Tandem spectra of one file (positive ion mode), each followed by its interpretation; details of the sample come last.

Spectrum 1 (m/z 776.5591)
strong (>30%): 184.0721 385.2726 146.9800
medium (5-30%): 721.4756 597.4880 387.2871 [C25H39O3+] 392.2908 386.2767 307.2978 [C21H39O+] 575.5060 637.5536 [C43H73O3+ (loss of C2H6NO4P)] 731.4989 [C43H72O7P+ (loss of C2H7N)] 722.4827 774.5500 86.0976 [C5H12N+] 598.4838 776.5571 639.5665 [C43H75O3+ (loss of C2H4NO4P)]
Call: Ion formula probably C45H79NO7P+. RT 10.6 min.

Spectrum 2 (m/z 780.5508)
strong (>30%): 146.9805 [C2H5NaO4P+] 780.5506 [C42H80NNaO8P+ (precursor)] 597.4853 721.4771 [C39H71NaO8P+ (loss of C3H9N)] 722.4782
medium (5-30%): 575.5033 598.4857 184.0726 576.5104 723.4799 164.9897 713.5684 465.2333 [C23H39NaO6P+] 599.4917
weak (<5%): 86.0956 [C5H12N+] 239.2305 466.2323 441.2394
Call: Tentatively the lipid PC 34:2 (C42H80NO8P, [M+Na]+). RT 12.7 min.

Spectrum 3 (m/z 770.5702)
strong (>30%): 184.0720
medium (5-30%): 627.5316 [C41H71O4+ (loss of C2H10NO4P)] 628.5364 [C37H75NO4P+ (loss of C6H6O4)] 185.0736
weak (<5%): 770.5746 629.5457 [C41H73O4+ (loss of C2H8NO4P)] 768.5834 626.5281 729.4765 768.6360 731.4977 164.0085 387.2886 361.2696
Call: Ion formula probably C43H81NO8P+. RT 10.1 min.

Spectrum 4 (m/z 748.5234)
strong (>30%): 184.0720 363.2882 [C23H39O3+] 611.5377 [C41H71O3+ (loss of C2H4NO4P)]
medium (5-30%): 164.0080 [C4H7NO4P+] 748.5243 [C43H75NO7P+ (precursor)] 705.4823 [C41H70O7P+ (loss of C2H5N)] 706.4841 [C40H69NO7P+ (loss of C3H6)] 361.2703 [C23H37O3+] 390.2758 387.2865 [C25H39O3+] 746.5782 364.2916 120.9637 185.0735 585.5197 [C39H69O3+ (loss of C4H6NO4P)] 612.5473 109.0993 [C8H13+] 337.2703 [C21H37O3+]
Call: Ion formula probably C43H75NO7P+. A better scan would help confirm this. RT 10.5 min.

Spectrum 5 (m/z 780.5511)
strong (>30%): 780.5515 [C42H80NNaO8P+ (precursor)] 146.9806 [C2H5NaO4P+] 597.4858 721.4764 [C39H71NaO8P+ (loss of C3H9N)] 575.5027
medium (5-30%): 722.4808 598.4893 576.5043 184.0734 723.4839 599.4941 465.2425
weak (<5%): 86.0970 [C5H12N+] 164.9928 389.3063 524.3108 263.2365 637.5623
Call: Tentatively the lipid PC 34:2 (C42H80NO8P, [M+Na]+). RT 11.7 min.

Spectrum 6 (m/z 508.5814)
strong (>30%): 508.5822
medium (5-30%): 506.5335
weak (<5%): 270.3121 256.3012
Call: Ion formula C35H74N+; adduct and structure open. A better scan would help confirm this. RT 10.9 min.

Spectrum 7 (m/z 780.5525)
strong (>30%): 780.5513 [C42H80NNaO8P+ (precursor)] 146.9807 [C2H5NaO4P+] 721.4788 [C39H71NaO8P+ (loss of C3H9N)] 597.4872 575.5043 [C37H67O4+] 598.4887
medium (5-30%): 722.4849 184.0708 576.5069 723.4885 164.9912 [C2H7NaO5P+]
weak (<5%): 465.2370 [C23H39NaO6P+] 599.4919 86.0962 [C5H12N+] 577.5170 263.2331 239.2355 466.2410
Call: Tentatively the lipid PC 34:2 (C42H80NO8P, [M+Na]+). RT 11.2 min.

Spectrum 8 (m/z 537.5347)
strong (>30%): 282.2780 [C18H36NO+]
medium (5-30%): 299.3051 [C18H39N2O+] 283.2818 281.2940 [C18H37N2+] 300.3065
weak (<5%): 537.5377 [C34H69N2O2+ (precursor)] 535.3188 310.3090
Call: Tentatively N-[2-(hexadecanoylamino)ethyl]hexadecanamide, CCCCCCCCCCCCCCCC(=O)NCCNC(=O)CCCCCCCCCCCCCCC or a related isomer (C34H68N2O2, [M+H]+). Class: Fatty Acyls. RT 12.0 min.
Chance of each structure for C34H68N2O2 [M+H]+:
- N-[2-(hexadecanoylamino)ethyl]hexadecanamide, CCCCCCCCCCCCCCCC(=O)NCCNC(=O)CCCCCCCCCCCCCCC: 0.68
- other: 0.32

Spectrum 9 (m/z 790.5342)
strong (>30%): 184.0723
medium (5-30%): 790.5388 [C45H77NO8P+ (precursor)] 649.5140 747.4954 [C43H72O8P+ (loss of C2H5N)] 502.3286 [C26H49NO6P+] 653.5513 [C43H73O4+ (loss of C2H4NO4P)] 788.6195 164.0074 185.0739 650.5218 [C39H73NO4P+ (loss of C6H4O4)]
weak (<5%): 627.5364 [C41H71O4+ (loss of C4H6NO4P)] 478.3268 748.4899 120.9648 503.3303 628.5405 575.5021 651.5215
Call: Ion formula probably C45H77NO8P+. RT 10.8 min.

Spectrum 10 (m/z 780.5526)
strong (>30%): 780.5500 [C42H80NNaO8P+ (precursor)] 146.9807 [C2H5NaO4P+] 597.4836 721.4766 [C39H71NaO8P+ (loss of C3H9N)] 575.5026
medium (5-30%): 722.4822 598.4897 576.5035 599.4875 723.4823 184.0693 86.0968 [C5H12N+]
weak (<5%): 164.9907 465.2336 441.2394 577.5333 466.2467 715.5746
Call: Tentatively the lipid PC 34:2 (C42H80NO8P, [M+Na]+). RT 12.2 min.

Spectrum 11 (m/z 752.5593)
strong (>30%): 363.2906 184.0722 611.5355 [C41H71O3+ (loss of C2H8NO4P)]
medium (5-30%): 361.2712 [C23H37O3+] 337.2720 [C21H37O3+] 364.2936 612.5435 [C37H75NO3P+ (loss of C6H4O4)] 365.3029 [C23H41O3+] 613.5527 [C41H73O3+ (loss of C2H6NO4P)] 390.2759 146.9799 387.2921 706.4877 339.2904 359.2596 749.5260 695.4612 164.0068
Call: Ion formula probably C43H79NO7P+. RT 10.5 min.

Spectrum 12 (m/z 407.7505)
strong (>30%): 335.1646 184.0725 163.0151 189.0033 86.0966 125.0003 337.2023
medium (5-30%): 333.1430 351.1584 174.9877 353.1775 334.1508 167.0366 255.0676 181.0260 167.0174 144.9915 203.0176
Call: Fragments with one fitting formula: 86.0966 C5H12N+. RT 13.2 min.

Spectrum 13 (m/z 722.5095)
strong (>30%): 337.2727
medium (5-30%): 390.2762 585.5231 [C37H70NaO3+ (loss of C2H4NO4P)] 338.2763 184.0725
weak (<5%): 292.3021 263.2357 361.2723 95.0851 306.2806 586.5265 305.2814 123.1154 722.5107 [C39H74NNaO7P+ (precursor)] 121.1000 109.1003 133.0995 339.2866
Call: Ion C39H74NNaO7P+, likely [M+Na]+ of C39H74NO7P; structure open. Class: Glycerophospholipids. RT 10.2 min.

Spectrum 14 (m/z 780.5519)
strong (>30%): 780.5511 [C42H80NNaO8P+ (precursor)] 146.9806 [C2H5NaO4P+] 721.4779 [C39H71NaO8P+ (loss of C3H9N)] 184.0722 597.4852
medium (5-30%): 722.4813 575.5031 598.4904 576.5057 389.3037 599.4949 723.4834 164.9920 [C2H7NaO5P+]
weak (<5%): 86.0955 [C5H12N+] 465.2380 [C23H39NaO6P+] 390.3076 390.2801 239.2372
Call: Tentatively the lipid PC 34:2 (C42H80NO8P, [M+Na]+). RT 13.1 min.

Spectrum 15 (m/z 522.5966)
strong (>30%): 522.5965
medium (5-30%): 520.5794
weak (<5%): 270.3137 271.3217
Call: Ion formula C36H76N+; adduct and structure open. RT 12.1 min.

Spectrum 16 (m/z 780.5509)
strong (>30%): 184.0719 780.5515 [C42H80NNaO8P+ (precursor)] 146.9803 [C2H5NaO4P+] 721.4778 [C39H71NaO8P+ (loss of C3H9N)] 597.4857
medium (5-30%): 575.5030 722.4821 598.4871 576.5046 385.2734 [C25H37O3+] 185.0753 723.4832 86.0945 [C5H12N+]
weak (<5%): 387.2871 599.4957 386.2756 164.9902 577.5052
Call: Ion formula probably C42H80NNaO8P+. RT 10.7 min.

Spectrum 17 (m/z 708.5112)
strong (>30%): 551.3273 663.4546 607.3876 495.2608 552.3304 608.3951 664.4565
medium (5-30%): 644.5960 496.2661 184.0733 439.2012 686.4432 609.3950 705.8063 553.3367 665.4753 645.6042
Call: Candidate ion formulas, none certain: C37H75NO9P+, score 0.10. Neutral losses: C2H7N to 663.4546. RT 11.8 min.

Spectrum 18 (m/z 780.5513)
strong (>30%): 780.5504 [C42H80NNaO8P+ (precursor)] 146.9802 [C2H5NaO4P+] 597.4850 721.4781 [C39H71NaO8P+ (loss of C3H9N)] 184.0724
medium (5-30%): 575.5032 722.4840 598.4863 576.5089 723.4825 164.9912 [C2H7NaO5P+]
weak (<5%): 389.3041 86.0967 [C5H12N+] 465.2364 [C23H39NaO6P+] 599.4896 147.9848 577.5103 263.2348
Call: Tentatively the lipid PC 34:2 (C42H80NO8P, [M+Na]+). RT 13.1 min.

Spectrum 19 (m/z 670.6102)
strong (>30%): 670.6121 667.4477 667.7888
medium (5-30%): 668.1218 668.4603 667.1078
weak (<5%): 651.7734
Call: Ion formula C42H81NNaO3+; adduct and structure open. This ion alone may not settle the call. RT 11.8 min.

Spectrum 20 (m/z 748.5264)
strong (>30%): 184.0726
medium (5-30%): 611.5396 [C39H72NaO3+ (loss of C2H4NO4P)] 748.5280 [C41H76NNaO7P+ (precursor)] 164.0075 [C2H8NNaO4P+] 705.4860 [C39H71NaO7P+ (loss of C2H5N)] 361.2730 387.2894 [C25H39O3+] 185.0750 359.2567 706.4815 [C38H70NNaO7P+ (loss of C3H6)] 120.9659 609.5265 612.5394 746.5640
weak (<5%): 362.2788 203.1803 [C15H23+] 337.2723 707.4887
Call: Ion formula probably C41H76NNaO7P+. RT 10.4 min.

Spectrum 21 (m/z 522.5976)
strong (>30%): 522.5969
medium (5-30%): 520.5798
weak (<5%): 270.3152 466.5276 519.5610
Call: Ion formula C36H76N+; adduct and structure open. RT 11.7 min.

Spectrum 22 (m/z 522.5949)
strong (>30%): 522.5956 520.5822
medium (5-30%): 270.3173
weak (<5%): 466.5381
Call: Ion formula C36H76N+; adduct and structure open. RT 11.3 min.

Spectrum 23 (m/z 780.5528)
strong (>30%): 780.5515 [C42H80NNaO8P+ (precursor)] 146.9799 [C2H5NaO4P+] 721.4777 [C39H71NaO8P+ (loss of C3H9N)] 597.4859 575.5015
medium (5-30%): 722.4827 598.4893 184.0714 576.5043 723.4854 164.9933 86.0964 [C5H12N+] 599.4926
weak (<5%): 713.5677 577.5050 714.5695 725.4973 263.2379
Call: Tentatively the lipid PC 34:2 (C42H80NO8P, [M+Na]+). RT 12.8 min.

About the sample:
Source given for the study: food metagenome
Mass spectrometer: maXis
Study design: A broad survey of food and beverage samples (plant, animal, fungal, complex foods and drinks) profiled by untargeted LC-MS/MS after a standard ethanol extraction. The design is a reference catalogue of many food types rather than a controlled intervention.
Material: Chicken_NS_as_to_part_and_cooking_method_NS_as_to_skin_eaten
Method: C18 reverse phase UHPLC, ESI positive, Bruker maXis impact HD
Extract: ethanol-water (19:1)
Setting: solid material, frozen
Dataset: GFOP - Food - Beverage - Data set 1
